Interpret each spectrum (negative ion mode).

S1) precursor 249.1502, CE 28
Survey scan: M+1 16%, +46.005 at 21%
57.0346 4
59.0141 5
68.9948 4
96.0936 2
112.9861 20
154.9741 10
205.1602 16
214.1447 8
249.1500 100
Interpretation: C15H21O3-; most likely C15H22O3 as [M-H]-. No structure assigned. Retention time: 153 s.

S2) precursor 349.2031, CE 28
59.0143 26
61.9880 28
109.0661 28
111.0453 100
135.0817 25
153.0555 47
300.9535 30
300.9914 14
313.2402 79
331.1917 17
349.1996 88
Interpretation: Small ions: 135.0817 C9H11O-, 111.0453 C6H7O2-, 109.0661 C7H9O-, 59.0143 C2H3O2-. The spectrum may be mixed. Retention time: 156 s.

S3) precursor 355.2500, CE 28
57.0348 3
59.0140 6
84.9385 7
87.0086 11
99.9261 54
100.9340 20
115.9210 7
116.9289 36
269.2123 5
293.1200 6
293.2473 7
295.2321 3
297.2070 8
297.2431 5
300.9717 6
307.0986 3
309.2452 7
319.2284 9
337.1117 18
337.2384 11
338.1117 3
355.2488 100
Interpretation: Small ions: 87.0086 C3H3O3-, 59.0140 C2H3O2-, 57.0348 C3H5O-. The spectrum may be mixed. Retention time: 157 s.

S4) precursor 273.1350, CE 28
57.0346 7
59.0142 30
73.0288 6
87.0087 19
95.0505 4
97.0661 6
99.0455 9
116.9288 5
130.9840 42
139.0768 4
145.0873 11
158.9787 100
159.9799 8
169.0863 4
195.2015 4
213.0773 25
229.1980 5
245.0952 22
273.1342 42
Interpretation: Ion formula C13H21O6-; adduct and structure open. Another ion of the same compound would help confirm this. Some main peaks are unassigned, so the spectrum may be mixed. The spectrum may be mixed. Retention time: 160 s.

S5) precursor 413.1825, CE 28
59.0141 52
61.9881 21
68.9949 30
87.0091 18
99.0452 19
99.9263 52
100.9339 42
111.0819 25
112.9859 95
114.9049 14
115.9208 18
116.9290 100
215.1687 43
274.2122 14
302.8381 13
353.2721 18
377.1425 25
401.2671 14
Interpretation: Small ions: 111.0819 C7H11O-, 99.0452 C5H7O2-, 87.0091 C3H3O3-, 59.0141 C2H3O2-. The spectrum may be mixed. Retention time: 158 s.

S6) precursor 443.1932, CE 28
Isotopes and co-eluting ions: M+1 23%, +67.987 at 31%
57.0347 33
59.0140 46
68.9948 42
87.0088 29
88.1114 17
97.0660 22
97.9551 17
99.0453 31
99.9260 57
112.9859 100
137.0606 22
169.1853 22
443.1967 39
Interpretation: Small ions: 99.0453 C5H7O2-, 97.0660 C6H9O-, 87.0088 C3H3O3-, 59.0140 C2H3O2-, 57.0347 C3H5O-. Retention time: 156 s.

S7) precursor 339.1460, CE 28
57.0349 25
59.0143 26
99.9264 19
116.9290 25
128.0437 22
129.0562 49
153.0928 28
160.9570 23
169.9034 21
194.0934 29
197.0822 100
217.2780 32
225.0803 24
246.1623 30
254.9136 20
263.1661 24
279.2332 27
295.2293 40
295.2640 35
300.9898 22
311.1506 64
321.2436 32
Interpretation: Neutral losses: CO to 311.1506. Ranked ion formulas (unconfirmed): C17H23O7-, score 0.68. Under C17H23O7-: fragments: 311.1506 C16H23O6-, 197.0822 C10H13O4-, 153.0928 C9H13O2-, 129.0562 C6H9O3-, 59.0143 C2H3O2-, 57.0349 C3H5O-. The spectrum may be mixed. Retention time: 159 s.

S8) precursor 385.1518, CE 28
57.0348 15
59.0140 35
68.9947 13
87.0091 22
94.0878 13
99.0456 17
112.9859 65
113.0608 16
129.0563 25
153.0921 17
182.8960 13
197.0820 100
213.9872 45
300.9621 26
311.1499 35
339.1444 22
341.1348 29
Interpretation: Small ions: 129.0563 C6H9O3-, 113.0608 C6H9O2-, 99.0456 C5H7O2-, 87.0091 C3H3O3-, 59.0140 C2H3O2-, 57.0348 C3H5O-. The spectrum may be mixed. Retention time: 153 s.

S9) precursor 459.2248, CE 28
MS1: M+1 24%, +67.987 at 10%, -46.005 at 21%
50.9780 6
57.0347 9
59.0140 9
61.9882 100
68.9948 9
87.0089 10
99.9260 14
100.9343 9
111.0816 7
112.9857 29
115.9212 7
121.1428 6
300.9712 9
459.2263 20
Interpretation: Tentative composition C22H35O10-. This spectrum alone may not be enough to confirm it. Some main peaks are unassigned, so the spectrum may be mixed. Retention time: 153 s.

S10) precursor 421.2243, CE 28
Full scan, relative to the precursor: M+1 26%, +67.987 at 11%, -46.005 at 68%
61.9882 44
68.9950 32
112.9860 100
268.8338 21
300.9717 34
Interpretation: Tentative composition C23H33O7-. Another ion of the same compound would help confirm this. Some main peaks are unassigned, so the spectrum may be mixed. Retention time: 155 s.

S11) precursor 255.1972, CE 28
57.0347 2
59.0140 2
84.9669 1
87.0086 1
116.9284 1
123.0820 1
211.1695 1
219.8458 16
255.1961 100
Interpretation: Small ions: 123.0820 C8H11O-, 87.0086 C3H3O3-, 59.0140 C2H3O2-, 57.0347 C3H5O-. The spectrum may be mixed. Retention time: 154 s.

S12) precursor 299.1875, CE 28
57.0351 17 C3H5O-
59.0142 30 C2H3O2-
73.0288 11 C3H5O2-
83.9253 8
84.9476 9
85.0295 24 C4H5O2-
87.0093 25 C3H3O3-
97.0662 13 C6H9O-
112.9860 10
113.0615 12 C6H9O2-
116.9292 16
200.8792 10
213.1499 100 C12H21O3-
237.1856 33 C15H25O2-
253.2190 10
255.1972 23 C15H27O3-
281.1767 11 C16H25O4-
281.2104 16
299.1867 85 C16H27O5- precursor
Interpretation: Tentative composition C16H27O5-. The spectrum may be mixed. Retention time: 154 s.

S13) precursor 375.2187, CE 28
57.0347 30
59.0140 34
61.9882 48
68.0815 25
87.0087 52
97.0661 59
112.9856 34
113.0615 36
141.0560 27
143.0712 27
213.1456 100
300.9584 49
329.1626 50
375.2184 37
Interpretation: Tentative composition C22H31O5-. This scan alone may not settle the call. Some main peaks are unassigned, so the spectrum may be mixed. The spectrum may be mixed. Retention time: 155 s.

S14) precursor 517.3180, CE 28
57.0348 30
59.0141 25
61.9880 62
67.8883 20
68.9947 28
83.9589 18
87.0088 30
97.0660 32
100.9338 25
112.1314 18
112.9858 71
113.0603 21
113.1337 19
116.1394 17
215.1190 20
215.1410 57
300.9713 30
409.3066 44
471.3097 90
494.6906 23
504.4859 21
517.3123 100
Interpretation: Small ions: 113.1337 C8H17-, 97.0660 C6H9O-, 87.0088 C3H3O3-, 59.0141 C2H3O2-, 57.0348 C3H5O-. The spectrum may be mixed. Retention time: 157 s.

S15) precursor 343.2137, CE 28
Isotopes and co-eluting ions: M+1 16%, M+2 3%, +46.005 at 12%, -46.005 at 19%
57.0347 19 C3H5O-
59.0140 25 C2H3O2-
68.9706 6
71.0489 8
75.0317 5
87.0089 18 C3H3O3-
97.0660 6 C6H9O-
99.0817 19 C6H11O-
112.9859 7
137.0975 10 C9H13O-
139.0763 9 C8H11O2-
141.0930 8 C8H13O2-
155.1085 7 C9H15O2-
183.1028 46 C10H15O3-
197.1188 100 C11H17O3-
215.8557 18
255.1959 11 C15H27O3-
297.2428 9
300.9598 9
343.2115 13 C18H31O6- precursor
Interpretation: Tentative composition C18H31O6-. Retention time: 160 s.

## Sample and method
Organism: Mus musculus
Mass spectrometer: Thermo Q Exactive HF hybrid Orbitrap
Sample: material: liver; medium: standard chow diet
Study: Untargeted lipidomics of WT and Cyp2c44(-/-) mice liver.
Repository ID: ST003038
